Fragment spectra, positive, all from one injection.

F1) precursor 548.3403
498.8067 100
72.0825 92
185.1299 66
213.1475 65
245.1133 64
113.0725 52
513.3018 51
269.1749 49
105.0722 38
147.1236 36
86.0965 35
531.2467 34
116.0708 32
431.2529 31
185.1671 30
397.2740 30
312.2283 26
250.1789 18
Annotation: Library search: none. Formula: undetermined. Precursor loses H2O + NH3 to 513.3018. Low-mass fragments fit 147.1236 C5H15N4O+, 116.0708 C5H10NO2+, 113.0725 C5H9N2O+, 86.0965 C5H12N+. Commonly read as 86.0965 (leucine or isoleucine immonium), though other structures fit. Observed at 5.2 min.

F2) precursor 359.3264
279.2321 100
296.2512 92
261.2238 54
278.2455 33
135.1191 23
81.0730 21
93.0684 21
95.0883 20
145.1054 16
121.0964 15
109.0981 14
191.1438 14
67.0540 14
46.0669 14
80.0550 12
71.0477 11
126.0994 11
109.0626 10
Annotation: Tentative composition C20H43N2O3+. The call may need more than this one scan. Some main peaks are unassigned, so the spectrum may be mixed. Observed at 5.3 min.

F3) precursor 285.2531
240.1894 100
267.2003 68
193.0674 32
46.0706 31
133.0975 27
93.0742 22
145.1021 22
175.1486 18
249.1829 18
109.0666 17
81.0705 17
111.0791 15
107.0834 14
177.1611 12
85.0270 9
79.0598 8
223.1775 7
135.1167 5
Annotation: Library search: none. Formula: undetermined. Low-mass fragments fit 81.0705 C6H9+. Observed at 5.3 min.

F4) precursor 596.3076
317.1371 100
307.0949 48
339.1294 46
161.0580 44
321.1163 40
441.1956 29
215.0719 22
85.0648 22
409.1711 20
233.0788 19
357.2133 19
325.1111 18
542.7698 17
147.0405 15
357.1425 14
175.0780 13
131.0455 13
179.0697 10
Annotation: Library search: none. Candidate ion formulas, none certain: C25H51NNaO11S+, score 0.11. Observed at 5.3 min.

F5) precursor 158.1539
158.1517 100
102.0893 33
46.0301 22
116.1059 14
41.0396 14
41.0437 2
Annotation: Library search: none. Formula: undetermined. Precursor loses C3H6 to 116.1059. Low-mass fragments fit 41.0396 C3H5+. Observed at 5.2 min.

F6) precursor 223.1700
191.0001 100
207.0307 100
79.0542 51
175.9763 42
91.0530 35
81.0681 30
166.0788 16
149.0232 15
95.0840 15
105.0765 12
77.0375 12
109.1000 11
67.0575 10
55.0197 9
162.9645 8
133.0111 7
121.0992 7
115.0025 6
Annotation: Tentative composition C14H23O2+. This scan alone may not settle the call. Some main peaks are unassigned, so the spectrum may be mixed. Observed at 5.3 min.

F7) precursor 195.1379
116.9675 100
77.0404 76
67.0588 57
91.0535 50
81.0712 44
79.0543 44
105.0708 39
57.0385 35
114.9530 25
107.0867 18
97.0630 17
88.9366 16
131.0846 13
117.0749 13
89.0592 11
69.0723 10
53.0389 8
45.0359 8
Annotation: C12H19O2+; most likely C12H18O2 as [M+H]+. No structure assigned. Some main peaks are unassigned, so the spectrum may be mixed. Observed at 5.1 min.

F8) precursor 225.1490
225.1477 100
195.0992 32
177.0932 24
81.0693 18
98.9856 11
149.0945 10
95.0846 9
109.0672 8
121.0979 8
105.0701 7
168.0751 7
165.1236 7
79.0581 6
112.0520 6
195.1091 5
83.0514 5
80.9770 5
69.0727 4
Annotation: Tentative composition C13H21O3+. This scan alone may not settle the call. Observed at 5.2 min.

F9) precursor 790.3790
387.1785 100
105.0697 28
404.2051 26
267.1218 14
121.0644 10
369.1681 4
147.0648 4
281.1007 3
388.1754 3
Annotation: C44H56NO12+; most likely C22H26O6 as [2M+NH4]+. No structure assigned. This ion alone may not settle the call. Confidence 0.86. Observed at 5.4 min.
Fragment ions: m/z 105.0697 C8H9+; m/z 121.0644 C8H9O+; m/z 267.1218 C14H19O5+

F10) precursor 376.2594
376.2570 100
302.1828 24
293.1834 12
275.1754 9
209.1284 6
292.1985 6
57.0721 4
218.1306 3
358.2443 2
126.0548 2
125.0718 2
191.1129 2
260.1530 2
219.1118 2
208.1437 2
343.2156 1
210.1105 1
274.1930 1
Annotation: The ion is C21H34N3O3+. Observed at 5.4 min.

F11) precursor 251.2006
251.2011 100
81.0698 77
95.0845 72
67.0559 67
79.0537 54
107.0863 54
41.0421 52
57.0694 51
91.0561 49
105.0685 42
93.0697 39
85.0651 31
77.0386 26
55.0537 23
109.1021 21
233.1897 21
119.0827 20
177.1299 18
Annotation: C16H27O2+; most likely C16H26O2 as [M+H]+. No structure assigned. Confidence 0.82. Observed at 5.2 min.
Fragment ions: m/z 55.0537 C4H7+ loss of C12H20O2; m/z 57.0694 C4H9+ loss of C12H18O2; m/z 67.0559 C5H7+ loss of C11H20O2; m/z 77.0386 C6H5+ loss of C10H22O2; m/z 79.0537 C6H7+ loss of C10H20O2; m/z 81.0698 C6H9+ loss of C10H18O2; m/z 85.0651 C5H9O+ loss of C11H18O; m/z 93.0697 C7H9+ loss of C9H18O2; m/z 95.0845 C7H11+ loss of C9H16O2; m/z 105.0685 C8H9+ loss of C8H18O2; m/z 107.0863 C8H11+ loss of C8H16O2; m/z 109.1021 C8H13+ loss of C8H14O2; m/z 233.1897 C16H25O+ loss of H2O; m/z 251.2011 precursor

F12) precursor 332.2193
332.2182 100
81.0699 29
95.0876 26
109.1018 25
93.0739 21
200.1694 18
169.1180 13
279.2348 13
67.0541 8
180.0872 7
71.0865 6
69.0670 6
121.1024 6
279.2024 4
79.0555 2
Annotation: The ion is C18H31NNaO3+. This ion alone may not settle the call. Observed at 5.4 min.

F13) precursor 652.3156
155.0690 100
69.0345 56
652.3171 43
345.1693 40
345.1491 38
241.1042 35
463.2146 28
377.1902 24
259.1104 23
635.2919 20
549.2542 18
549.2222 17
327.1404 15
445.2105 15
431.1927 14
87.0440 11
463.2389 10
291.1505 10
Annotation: C29H50NO15+; most likely C29H46O15 as [M+NH4]+. No structure assigned. Class: Carboxylic acids and derivatives. This scan alone may not settle the call. Confidence 0.73. Observed at 5.3 min.
Ranked candidates for C29H46O15 [M+NH4]+: COC(=O)CC(C)OC(=O)CC(C)OC(=O)CC(C)OC(=O)CC(C)OC(=O)CC(C)OC(=O)CC(C)OC(=O)CC(C)O (in silico), p=12%; other, p=88%
Fragment ions: m/z 69.0345 C4H5O+; m/z 87.0440 C4H7O2+; m/z 155.0690 C8H11O3+; m/z 259.1104 C19H15O+; m/z 327.1404 C23H19O2+; m/z 345.1491 C23H21O3+; m/z 345.1693 C20H25O5+; m/z 431.1927 C20H31O10+; m/z 445.2105 C21H33O10+; m/z 463.2146 C21H35O11+ loss of C8H15NO4; m/z 463.2389 C18H39O13+ loss of C11H11NO2; m/z 549.2222 C24H37O14+ loss of C5H13NO; m/z 549.2542 C25H41O13+ loss of C4H9NO2; m/z 635.2919 C29H47O15+ loss of NH3; m/z 652.3171 precursor

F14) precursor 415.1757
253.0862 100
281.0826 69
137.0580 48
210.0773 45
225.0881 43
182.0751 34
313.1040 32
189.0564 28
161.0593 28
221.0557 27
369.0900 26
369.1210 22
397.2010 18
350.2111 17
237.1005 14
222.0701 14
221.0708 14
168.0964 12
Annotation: Tentative composition C23H27O7+. This scan alone may not settle the call. Observed at 5.4 min.

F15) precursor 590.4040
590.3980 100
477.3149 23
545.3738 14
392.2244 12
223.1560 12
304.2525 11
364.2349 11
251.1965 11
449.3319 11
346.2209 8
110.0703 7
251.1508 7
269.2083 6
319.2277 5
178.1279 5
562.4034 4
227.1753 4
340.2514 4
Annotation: C30H52N7O5+; most likely C30H51N7O5 as [M+H]+. No structure assigned. Confidence 0.71. Observed at 5.2 min.
Fragment ions: m/z 110.0703 C5H8N3+; m/z 227.1753 C12H23N2O2+; m/z 251.1508 C12H19N4O2+; m/z 269.2083 C12H25N6O+; m/z 304.2525 C17H30N5+; m/z 364.2349 C18H30N5O3+; m/z 477.3149 C24H41N6O4+ loss of C6H11NO; m/z 562.4034 C29H52N7O4+ loss of CO; m/z 590.3980 precursor

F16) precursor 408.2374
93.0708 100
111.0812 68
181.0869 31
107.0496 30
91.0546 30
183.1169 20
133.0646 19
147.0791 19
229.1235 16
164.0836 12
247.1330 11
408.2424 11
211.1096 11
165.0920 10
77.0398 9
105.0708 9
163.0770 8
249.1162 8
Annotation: C22H34NO6+; most likely C22H30O6 as [M+NH4]+. No structure assigned. Confidence 0.83. Observed at 5.1 min.
Fragment ions: m/z 77.0398 C6H5+; m/z 91.0546 C7H7+; m/z 93.0708 C7H9+; m/z 105.0708 C8H9+; m/z 107.0496 C7H7O+; m/z 111.0812 C7H11O+; m/z 133.0646 C9H9O+; m/z 147.0791 C10H11O+; m/z 163.0770 C10H11O2+; m/z 165.0920 C10H13O2+; m/z 181.0869 C10H13O3+; m/z 183.1169 C14H15+; m/z 229.1235 C15H17O2+ loss of C7H17NO4; m/z 247.1330 C15H19O3+ loss of C7H15NO3; m/z 408.2424 precursor

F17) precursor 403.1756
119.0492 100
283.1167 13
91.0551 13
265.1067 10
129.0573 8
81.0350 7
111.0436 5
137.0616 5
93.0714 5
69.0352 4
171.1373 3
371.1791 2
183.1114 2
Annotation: C22H27O7+; most likely C22H26O7 as [M+H]+. No structure assigned. Class: Benzene and substituted derivatives. Confidence 0.88. Observed at 5.3 min.
Fragment ions: m/z 81.0350 C5H5O+; m/z 91.0551 C7H7+; m/z 93.0714 C7H9+; m/z 111.0436 C6H7O2+; m/z 119.0492 C8H7O+; m/z 265.1067 C14H17O5+ loss of C8H10O2; m/z 283.1167 C14H19O6+ loss of C8H8O

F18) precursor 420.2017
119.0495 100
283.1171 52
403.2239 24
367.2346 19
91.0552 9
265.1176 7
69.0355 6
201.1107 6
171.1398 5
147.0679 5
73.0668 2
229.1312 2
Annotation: C22H30NO7+; most likely C22H26O7 as [M+NH4]+. No structure assigned. Confidence 0.85. Observed at 5.3 min.
Fragment ions: m/z 91.0552 C7H7+; m/z 119.0495 C8H7O+; m/z 171.1398 C10H19O2+; m/z 201.1107 C10H17O4+; m/z 283.1171 C14H19O6+ loss of C8H11NO

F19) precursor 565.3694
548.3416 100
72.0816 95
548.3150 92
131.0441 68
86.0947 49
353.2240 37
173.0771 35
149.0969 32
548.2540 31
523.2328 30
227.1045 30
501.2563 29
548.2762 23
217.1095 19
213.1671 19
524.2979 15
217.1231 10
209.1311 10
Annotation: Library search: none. Formula: undetermined. Precursor loses NH3 to 548.3416. Low-mass fragments fit 72.0816 C4H10N+. Observed at 5.2 min.

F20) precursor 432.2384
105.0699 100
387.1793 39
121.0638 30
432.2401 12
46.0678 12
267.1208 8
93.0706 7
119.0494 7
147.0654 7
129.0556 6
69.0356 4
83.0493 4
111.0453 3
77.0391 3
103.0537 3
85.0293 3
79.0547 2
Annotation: Tentative composition C24H34NO6+. Confidence 0.85. Observed at 5.4 min.
Fragment ions: m/z 93.0706 C7H9+; m/z 105.0699 C8H9+; m/z 119.0494 C8H7O+; m/z 121.0638 C8H9O+; m/z 129.0556 C6H9O3+; m/z 147.0654 C6H11O4+; m/z 267.1208 C14H19O5+ loss of C10H15NO; m/z 387.1793 C22H27O6+ loss of C2H7N; m/z 432.2401 precursor

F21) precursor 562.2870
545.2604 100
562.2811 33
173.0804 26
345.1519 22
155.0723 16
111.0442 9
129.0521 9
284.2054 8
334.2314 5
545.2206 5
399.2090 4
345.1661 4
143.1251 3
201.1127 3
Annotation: Tentative composition C26H44NO12+. Confidence 0.69. Observed at 5.2 min.
Fragment ions: m/z 111.0442 C6H7O2+; m/z 173.0804 C8H13O4+; m/z 345.1519 C16H25O8+; m/z 545.2604 C26H41O12+ loss of NH3; m/z 562.2811 precursor

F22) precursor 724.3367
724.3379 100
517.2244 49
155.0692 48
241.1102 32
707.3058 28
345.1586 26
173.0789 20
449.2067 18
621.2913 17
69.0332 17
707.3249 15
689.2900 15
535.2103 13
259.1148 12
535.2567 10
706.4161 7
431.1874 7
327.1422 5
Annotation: Tentative composition C32H54NO17+. This scan alone may not settle the call. Confidence 0.86. Observed at 5.2 min.
Fragment ions: m/z 69.0332 C4H5O+; m/z 155.0692 C8H11O3+; m/z 327.1422 C16H23O7+; m/z 431.1874 C20H31O10+; m/z 449.2067 C20H33O11+; m/z 517.2244 C24H37O12+; m/z 535.2567 C21H43O15+ loss of C11H11NO2; m/z 621.2913 C25H49O17+ loss of C7H5N; m/z 707.3058 C32H51O17+ loss of NH3; m/z 724.3379 precursor

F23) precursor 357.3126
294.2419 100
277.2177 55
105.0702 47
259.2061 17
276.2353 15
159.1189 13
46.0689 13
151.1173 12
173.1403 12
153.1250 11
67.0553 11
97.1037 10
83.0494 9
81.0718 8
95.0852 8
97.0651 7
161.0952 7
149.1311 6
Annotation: Tentative composition C20H41N2O3+. The call may need more than this one scan. Confidence 0.50. Observed at 5.3 min.
Ranked candidates for C20H40N2O3 [M+H]+: carboxymethyl-dimethyl-[3-(tridecanoylamino)propyl]azanium, CCCCCCCCCCCCC(=O)NCCC[N+](C)(C)CC(=O)[O-], p=15%; 2,5-diaminopentanoic acid pentadecanoic acid, CCCCCCCCCCCCCCC(=O)NC(CCCN)C(=O)O, p=10%; other, p=75%
Fragment ions: m/z 67.0553 C5H7+; m/z 83.0494 C5H7O+; m/z 95.0852 C7H11+; m/z 97.0651 C6H9O+; m/z 105.0702 C8H9+; m/z 149.1311 C11H17+; m/z 161.0952 C11H13O+ loss of C9H28N2O2; m/z 276.2353 C18H30NO+ loss of C2H11NO2; m/z 294.2419 C18H32NO2+ loss of C2H9NO

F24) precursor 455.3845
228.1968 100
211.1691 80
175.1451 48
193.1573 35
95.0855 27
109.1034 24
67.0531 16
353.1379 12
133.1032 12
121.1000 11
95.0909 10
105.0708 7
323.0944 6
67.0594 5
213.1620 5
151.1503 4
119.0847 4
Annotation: Possibly a dimer of the ion at 228.1968. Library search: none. Candidate ion formulas, none certain: C26H51N2O4+, score 0.81. The first would be C26H50N2O4 as [M+H]+. Under C26H51N2O4+: fragments: 228.1968 C13H26NO2+, 211.1691 C13H23O2+, 193.1573 C13H21O+, 175.1451 C8H19N2O2+, 121.1000 C9H13+, 105.0708 C8H9+, 95.0855 C7H11+, 67.0531 C5H7+. Observed at 5.1 min.

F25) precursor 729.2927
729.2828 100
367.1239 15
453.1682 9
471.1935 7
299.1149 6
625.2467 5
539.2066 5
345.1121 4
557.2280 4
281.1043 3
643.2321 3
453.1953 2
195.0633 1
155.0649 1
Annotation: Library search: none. Candidate ion formulas, none certain: C29H49N2O19+, score 0.09. Observed at 5.2 min.

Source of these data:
Source given for the study: unidentified soil organisms
MS platform: TripleTOF 5600
Material: soil
Method: positive mode, TripleTOF 5600
Title: Nitrogen deposition soil samples
Accession: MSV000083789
